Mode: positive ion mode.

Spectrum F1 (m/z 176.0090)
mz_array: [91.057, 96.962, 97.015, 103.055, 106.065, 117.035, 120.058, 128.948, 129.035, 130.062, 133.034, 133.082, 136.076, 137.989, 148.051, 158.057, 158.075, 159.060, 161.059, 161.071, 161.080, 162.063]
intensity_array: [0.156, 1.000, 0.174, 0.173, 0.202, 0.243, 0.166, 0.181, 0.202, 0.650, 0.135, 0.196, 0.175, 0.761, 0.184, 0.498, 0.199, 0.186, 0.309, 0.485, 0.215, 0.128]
No annotation. It comes off at 2.9 min.

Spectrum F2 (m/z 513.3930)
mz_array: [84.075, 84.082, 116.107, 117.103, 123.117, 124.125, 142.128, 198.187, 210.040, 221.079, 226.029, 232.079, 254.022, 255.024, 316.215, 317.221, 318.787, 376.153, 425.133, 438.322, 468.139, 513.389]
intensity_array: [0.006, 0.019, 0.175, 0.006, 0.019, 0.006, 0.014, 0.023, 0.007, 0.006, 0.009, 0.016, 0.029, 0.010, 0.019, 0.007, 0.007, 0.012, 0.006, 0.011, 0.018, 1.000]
By mass alone: 123.117 C9H15+, 116.107 C6H14NO+. It comes off at 2.9 min.

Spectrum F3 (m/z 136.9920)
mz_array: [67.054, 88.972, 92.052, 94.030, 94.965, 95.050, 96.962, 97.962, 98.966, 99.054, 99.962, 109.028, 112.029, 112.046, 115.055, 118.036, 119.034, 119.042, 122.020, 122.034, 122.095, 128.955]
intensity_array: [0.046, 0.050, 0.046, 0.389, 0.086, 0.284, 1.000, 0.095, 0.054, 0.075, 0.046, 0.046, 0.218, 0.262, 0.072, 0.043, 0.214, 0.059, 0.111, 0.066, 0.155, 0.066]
Not annotated. It comes off at 3.0 min.

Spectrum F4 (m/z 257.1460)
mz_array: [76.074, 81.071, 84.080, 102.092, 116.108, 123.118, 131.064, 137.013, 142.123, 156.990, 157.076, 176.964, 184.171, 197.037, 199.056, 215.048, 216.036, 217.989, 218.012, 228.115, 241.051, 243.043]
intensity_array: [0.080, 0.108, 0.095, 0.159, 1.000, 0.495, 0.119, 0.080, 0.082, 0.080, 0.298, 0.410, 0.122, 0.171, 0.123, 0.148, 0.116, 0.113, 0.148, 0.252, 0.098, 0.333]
By mass alone: 116.108 C6H14NO+, 102.092 C5H12NO+. It comes off at 2.9 min.

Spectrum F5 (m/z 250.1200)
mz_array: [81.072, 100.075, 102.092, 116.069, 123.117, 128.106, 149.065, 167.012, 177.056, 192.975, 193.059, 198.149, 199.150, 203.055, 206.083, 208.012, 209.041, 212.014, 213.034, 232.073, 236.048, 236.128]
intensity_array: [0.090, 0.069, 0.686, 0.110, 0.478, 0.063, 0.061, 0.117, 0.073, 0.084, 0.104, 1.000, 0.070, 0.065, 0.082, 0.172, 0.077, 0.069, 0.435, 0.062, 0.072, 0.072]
By mass alone: 123.117 C9H15+, 102.092 C5H12NO+. It comes off at 3.0 min.

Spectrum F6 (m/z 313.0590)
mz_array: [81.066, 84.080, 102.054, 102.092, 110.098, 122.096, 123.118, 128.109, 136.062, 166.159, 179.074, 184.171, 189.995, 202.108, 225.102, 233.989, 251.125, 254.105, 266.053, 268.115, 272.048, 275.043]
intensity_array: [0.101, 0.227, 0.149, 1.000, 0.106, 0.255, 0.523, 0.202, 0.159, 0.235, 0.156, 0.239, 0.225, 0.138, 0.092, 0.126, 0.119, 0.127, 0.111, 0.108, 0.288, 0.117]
By mass alone: 102.092 C5H12NO+, 84.080 C5H10N+. Commonly read as 84.080 (lysine or pipecolate immonium), though other structures fit. It comes off at 3.0 min.

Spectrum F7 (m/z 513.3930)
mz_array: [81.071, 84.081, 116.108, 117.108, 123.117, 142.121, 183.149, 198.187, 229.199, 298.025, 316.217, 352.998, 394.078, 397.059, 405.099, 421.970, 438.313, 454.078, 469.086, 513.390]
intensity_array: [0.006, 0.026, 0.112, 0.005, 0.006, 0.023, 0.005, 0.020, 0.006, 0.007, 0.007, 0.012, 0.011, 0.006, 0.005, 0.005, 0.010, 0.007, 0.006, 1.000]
By mass alone: 123.117 C9H15+, 116.108 C6H14NO+, 84.081 C5H10N+. Commonly read as 84.081 (lysine or pipecolate immonium), though other structures fit. It comes off at 2.9 min.

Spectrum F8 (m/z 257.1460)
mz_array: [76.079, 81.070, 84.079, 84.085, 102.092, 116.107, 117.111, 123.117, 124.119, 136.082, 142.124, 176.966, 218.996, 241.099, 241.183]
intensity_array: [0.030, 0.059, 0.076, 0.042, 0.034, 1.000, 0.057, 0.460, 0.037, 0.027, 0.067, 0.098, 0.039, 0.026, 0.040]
By mass alone: 116.107 C6H14NO+. It comes off at 2.9 min.

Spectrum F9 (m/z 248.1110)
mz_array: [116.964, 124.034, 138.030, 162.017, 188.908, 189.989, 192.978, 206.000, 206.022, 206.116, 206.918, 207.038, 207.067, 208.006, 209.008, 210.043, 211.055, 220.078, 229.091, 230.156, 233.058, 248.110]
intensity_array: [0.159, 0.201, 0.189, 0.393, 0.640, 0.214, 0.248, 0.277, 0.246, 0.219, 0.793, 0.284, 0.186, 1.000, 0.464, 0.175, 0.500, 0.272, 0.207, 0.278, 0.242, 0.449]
Losses from the precursor: C2H4 to 220.078. It comes off at 3.0 min.

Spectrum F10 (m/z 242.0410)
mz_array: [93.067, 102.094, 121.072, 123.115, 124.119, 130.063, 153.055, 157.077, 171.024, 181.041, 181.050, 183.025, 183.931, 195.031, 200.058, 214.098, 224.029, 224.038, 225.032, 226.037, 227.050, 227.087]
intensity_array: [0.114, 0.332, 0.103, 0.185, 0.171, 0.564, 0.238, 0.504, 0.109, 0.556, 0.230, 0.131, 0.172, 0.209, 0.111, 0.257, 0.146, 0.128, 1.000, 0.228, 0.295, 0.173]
Not annotated. It comes off at 2.8 min.

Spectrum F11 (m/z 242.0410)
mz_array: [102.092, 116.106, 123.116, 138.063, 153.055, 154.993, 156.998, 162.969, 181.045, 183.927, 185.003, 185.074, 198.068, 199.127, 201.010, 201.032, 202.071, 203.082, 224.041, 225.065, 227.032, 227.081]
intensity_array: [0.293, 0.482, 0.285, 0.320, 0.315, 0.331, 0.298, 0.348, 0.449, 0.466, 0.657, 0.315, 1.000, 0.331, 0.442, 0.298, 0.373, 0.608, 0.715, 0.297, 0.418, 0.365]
No confident match or formula. It comes off at 2.8 min.

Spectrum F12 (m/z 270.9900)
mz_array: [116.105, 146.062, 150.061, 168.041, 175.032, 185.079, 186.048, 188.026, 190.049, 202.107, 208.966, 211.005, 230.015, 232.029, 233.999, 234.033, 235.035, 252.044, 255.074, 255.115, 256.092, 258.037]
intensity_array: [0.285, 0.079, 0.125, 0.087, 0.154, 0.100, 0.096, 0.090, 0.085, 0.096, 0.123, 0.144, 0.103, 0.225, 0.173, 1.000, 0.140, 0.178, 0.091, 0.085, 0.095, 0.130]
Unassigned. It comes off at 2.9 min.

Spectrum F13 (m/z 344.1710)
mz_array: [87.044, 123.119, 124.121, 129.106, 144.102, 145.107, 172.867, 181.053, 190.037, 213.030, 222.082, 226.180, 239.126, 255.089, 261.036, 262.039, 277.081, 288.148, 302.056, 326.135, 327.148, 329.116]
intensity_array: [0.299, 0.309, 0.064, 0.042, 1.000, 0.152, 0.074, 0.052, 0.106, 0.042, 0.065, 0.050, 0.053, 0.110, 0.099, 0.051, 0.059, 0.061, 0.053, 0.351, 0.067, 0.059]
ann: ["C4H7O2+", null, null, null, "C7H14NO2+", null, null, null, null, null, null, "C13H24NO2+", null, null, null, null, null, null, null, null, null, null]
Tentative composition C16H26NO7+. Estimated probability 0.52. It comes off at 2.8 min.

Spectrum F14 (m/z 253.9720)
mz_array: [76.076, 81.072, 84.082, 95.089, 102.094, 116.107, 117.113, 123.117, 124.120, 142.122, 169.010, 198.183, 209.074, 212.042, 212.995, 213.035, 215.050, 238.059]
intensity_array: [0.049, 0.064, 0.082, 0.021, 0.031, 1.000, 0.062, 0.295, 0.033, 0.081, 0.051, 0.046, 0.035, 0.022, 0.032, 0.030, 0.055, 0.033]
Unknown. It comes off at 2.9 min.

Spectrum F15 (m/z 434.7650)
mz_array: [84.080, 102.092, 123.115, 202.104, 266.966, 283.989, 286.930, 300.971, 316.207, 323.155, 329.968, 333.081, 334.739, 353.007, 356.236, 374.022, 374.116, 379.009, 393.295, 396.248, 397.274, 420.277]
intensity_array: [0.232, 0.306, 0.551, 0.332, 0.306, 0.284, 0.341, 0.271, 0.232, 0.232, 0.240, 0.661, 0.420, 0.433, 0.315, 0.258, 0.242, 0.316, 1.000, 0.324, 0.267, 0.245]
By mass alone: 102.092 C5H12NO+, 84.080 C5H10N+. Commonly read as 84.080 (lysine or pipecolate immonium), though other structures fit. It comes off at 2.9 min.

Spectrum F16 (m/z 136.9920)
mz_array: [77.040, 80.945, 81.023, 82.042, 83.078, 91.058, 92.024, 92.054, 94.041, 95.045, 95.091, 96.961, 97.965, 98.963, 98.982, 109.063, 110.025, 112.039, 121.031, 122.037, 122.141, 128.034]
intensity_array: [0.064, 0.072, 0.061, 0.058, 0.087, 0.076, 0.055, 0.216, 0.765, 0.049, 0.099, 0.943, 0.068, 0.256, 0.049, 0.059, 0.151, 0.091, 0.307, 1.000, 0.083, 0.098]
No annotation. It comes off at 3.0 min.

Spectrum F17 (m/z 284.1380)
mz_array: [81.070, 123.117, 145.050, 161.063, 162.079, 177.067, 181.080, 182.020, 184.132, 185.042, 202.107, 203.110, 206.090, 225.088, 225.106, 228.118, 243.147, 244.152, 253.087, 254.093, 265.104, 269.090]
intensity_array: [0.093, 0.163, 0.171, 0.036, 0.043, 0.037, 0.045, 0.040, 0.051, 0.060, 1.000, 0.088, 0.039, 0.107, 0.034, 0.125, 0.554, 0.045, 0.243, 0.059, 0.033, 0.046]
By mass alone: 123.117 C9H15+, 81.070 C6H9+. It comes off at 3.0 min.

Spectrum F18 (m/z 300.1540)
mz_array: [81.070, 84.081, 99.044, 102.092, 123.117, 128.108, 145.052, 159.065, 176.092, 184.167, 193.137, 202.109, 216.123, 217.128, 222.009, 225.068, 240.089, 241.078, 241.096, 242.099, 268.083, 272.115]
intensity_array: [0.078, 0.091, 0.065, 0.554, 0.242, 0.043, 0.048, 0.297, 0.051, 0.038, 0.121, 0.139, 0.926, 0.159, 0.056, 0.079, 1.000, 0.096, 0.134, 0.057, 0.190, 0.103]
By mass alone: 102.092 C5H12NO+, 84.081 C5H10N+, 81.070 C6H9+. It comes off at 2.9 min.

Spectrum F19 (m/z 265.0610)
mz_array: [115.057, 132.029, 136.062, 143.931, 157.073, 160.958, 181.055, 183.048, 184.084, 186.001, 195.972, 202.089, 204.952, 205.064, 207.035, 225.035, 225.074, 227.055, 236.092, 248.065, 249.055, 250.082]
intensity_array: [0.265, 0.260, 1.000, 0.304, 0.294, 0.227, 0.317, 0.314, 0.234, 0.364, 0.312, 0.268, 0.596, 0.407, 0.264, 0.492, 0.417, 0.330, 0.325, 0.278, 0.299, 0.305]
By mass alone: 136.062 C5H6N5+. Commonly read as 136.062 (protonated adenine), though other structures fit. It comes off at 2.8 min.

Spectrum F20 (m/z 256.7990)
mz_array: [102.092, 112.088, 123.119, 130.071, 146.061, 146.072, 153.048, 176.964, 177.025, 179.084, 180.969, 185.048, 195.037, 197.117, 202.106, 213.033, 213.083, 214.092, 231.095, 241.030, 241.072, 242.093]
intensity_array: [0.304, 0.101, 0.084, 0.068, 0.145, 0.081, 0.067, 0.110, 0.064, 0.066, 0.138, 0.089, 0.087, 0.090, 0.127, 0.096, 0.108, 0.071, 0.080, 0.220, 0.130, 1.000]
No annotation. It comes off at 2.8 min.

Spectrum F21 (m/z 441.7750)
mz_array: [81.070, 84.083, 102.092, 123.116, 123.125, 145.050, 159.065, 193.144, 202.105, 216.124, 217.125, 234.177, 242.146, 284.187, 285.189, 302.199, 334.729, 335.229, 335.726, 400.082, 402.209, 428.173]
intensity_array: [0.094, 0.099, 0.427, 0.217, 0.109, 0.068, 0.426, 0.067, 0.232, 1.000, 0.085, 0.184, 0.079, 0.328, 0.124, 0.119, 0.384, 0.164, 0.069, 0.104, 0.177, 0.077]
By mass alone: 102.092 C5H12NO+, 81.070 C6H9+. It comes off at 3.0 min.

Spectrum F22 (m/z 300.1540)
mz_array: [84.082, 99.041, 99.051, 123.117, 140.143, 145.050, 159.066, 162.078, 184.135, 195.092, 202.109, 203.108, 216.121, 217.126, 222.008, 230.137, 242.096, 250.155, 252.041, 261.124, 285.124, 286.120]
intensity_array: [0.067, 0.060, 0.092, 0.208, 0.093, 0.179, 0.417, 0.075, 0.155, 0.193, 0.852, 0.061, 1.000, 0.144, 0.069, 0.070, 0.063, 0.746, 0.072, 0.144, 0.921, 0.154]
By mass alone: 162.078 C7H8N5+, 159.066 C7H11O4+, 140.143 C9H18N+. It comes off at 2.9 min.

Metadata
Species: Lecanicillium psalliotae
Acquired on: Xevo TQ MS
Medium: oats
Strain: H35
Data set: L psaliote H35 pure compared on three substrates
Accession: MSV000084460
